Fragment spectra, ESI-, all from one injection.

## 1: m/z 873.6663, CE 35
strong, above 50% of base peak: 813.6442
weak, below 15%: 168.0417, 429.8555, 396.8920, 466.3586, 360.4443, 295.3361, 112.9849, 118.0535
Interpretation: Likely the lipid SM 42:2;O3 (C47H93N2O7P, [M+HCOO]-). Elutes at 8.0 min.
Peaks: 168.0417 = C4H11NO4P-; 295.3361 = C21H43-; 813.6442 = C46H90N2O7P- loss of C2H4O2

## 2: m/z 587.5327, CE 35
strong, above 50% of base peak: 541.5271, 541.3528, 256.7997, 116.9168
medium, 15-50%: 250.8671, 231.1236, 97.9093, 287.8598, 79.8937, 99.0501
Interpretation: Reads as inorganic or metal-containing ion. Elutes at 8.0 min.

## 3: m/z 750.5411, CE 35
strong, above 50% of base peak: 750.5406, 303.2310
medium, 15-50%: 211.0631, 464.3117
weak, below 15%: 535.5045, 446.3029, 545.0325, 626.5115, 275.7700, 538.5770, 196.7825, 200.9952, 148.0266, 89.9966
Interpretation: Ion C43H77NO7P-, likely [M-H]- of C43H78NO7P; structure open. Class: Glycerophospholipids. Elutes at 8.1 min.
Peaks: 200.9952 = C7H6O5P-; 303.2310 = C20H31O2-; 446.3029 = C23H45NO5P-; 464.3117 = C23H47NO6P-; 750.5406 = precursor

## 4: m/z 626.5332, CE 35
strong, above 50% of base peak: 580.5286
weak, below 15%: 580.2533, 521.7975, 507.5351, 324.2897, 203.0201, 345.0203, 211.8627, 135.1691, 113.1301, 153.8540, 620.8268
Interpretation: Ion formula probably C37H72NO6-. Elutes at 8.2 min.
Peaks: 324.2897 = C20H38NO2-; 580.5286 = C36H70NO4- loss of CH2O2

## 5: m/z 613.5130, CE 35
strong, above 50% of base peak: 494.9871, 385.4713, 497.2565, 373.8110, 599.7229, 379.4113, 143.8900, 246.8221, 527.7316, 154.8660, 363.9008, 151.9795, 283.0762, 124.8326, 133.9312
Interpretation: Reads as inorganic or metal-containing ion. Elutes at 8.2 min.

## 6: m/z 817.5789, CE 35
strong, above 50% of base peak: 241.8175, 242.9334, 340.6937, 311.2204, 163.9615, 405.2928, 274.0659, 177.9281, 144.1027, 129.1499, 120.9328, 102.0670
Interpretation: Ion formula probably C46H82NaO10-. Another ion of the same compound would help confirm this. Much of the strong signal is not assigned to this ion. Elutes at 8.3 min.

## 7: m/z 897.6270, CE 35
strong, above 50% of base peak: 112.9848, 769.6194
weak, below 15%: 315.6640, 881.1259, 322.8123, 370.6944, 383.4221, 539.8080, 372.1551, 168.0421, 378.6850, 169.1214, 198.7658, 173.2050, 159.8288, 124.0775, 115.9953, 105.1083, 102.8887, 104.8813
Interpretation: Ion formula probably C47H91N2NaO10P-. Another ion of the same compound would help confirm this. Elutes at 8.4 min.
Peaks: 112.9848 = C2H2NaO4-; 383.4221 = C26H55O-

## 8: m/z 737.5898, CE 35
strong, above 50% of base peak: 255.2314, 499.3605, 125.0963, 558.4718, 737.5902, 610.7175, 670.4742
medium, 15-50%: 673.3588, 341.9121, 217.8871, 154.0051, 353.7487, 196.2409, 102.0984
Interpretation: Ion formula C44H81O8-; adduct and structure open. A better scan would help confirm this. Much of the strong signal is not assigned to this ion. Elutes at 8.4 min.

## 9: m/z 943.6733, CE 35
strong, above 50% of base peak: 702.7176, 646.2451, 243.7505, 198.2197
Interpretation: Ion formula probably C49H97N2NaO11P-. Another ion of the same compound would help confirm this. Much of the strong signal is not assigned to this ion. Elutes at 8.7 min.

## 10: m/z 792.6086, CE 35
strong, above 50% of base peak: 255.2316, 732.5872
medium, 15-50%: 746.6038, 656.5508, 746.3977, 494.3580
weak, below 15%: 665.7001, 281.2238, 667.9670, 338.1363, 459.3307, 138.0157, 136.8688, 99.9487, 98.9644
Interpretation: Neutral losses: CH2O2 to 746.6038, C2H4O2 to 732.5872. No formula scored well. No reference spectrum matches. Elutes at 8.8 min.

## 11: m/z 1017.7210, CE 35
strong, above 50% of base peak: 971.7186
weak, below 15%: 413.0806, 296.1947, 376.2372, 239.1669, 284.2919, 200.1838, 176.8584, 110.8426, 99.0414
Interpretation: Ion formula C55H102NO15-; adduct and structure open. The selected precursor is its M+1 isotope peak. Elutes at 8.8 min.

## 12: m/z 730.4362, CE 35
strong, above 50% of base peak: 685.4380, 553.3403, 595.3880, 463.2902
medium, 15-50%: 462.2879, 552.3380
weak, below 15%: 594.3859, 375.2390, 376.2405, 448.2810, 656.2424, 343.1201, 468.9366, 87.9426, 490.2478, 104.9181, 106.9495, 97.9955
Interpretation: Candidate ion formulas, none certain: C37H64NO13- (score 0.21, explains 84%). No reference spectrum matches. Elutes at 8.9 min.

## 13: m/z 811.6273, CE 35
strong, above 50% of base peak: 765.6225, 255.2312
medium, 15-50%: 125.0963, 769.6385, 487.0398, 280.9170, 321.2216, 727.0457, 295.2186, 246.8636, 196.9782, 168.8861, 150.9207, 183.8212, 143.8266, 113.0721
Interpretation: Ion formula C47H87O10-; adduct and structure open. A better scan would help confirm this. Much of the strong signal is not assigned to this ion. Elutes at 9.0 min.

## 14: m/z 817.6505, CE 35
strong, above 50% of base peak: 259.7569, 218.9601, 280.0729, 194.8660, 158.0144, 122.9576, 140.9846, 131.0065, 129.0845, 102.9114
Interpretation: Ion formula probably C50H89O8-. Another ion of the same compound would help confirm this. Much of the strong signal is not assigned to this ion. Elutes at 9.2 min.

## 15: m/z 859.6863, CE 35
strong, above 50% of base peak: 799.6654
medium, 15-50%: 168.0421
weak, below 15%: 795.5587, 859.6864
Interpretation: Likely the lipid SM 42:1;O2 (C47H95N2O6P, [M+HCOO]-). Elutes at 9.2 min.
Peaks: 168.0421 = C4H11NO4P-; 799.6654 = C46H92N2O6P- loss of C2H4O2; 859.6864 = precursor

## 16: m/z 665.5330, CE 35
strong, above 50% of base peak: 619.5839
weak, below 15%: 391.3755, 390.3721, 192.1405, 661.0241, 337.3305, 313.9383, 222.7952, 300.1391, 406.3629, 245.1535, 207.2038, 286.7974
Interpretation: Ion formula probably C38H72F3O5-. Another ion of the same compound would help confirm this. Much of the strong signal is not assigned to this ion. The spectrum may be mixed. Elutes at 9.2 min.

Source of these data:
Organism or sample type: Homo sapiens
Acquired on: Obitrap ID-X Tribrid
Time: 2-10 days (fresh, pre-placement)
Material: tibial bone
Clinical group: deceased body donor
Decomposition stage: Fresh
Method: HILIC, negative ESI, metabolomics
Title: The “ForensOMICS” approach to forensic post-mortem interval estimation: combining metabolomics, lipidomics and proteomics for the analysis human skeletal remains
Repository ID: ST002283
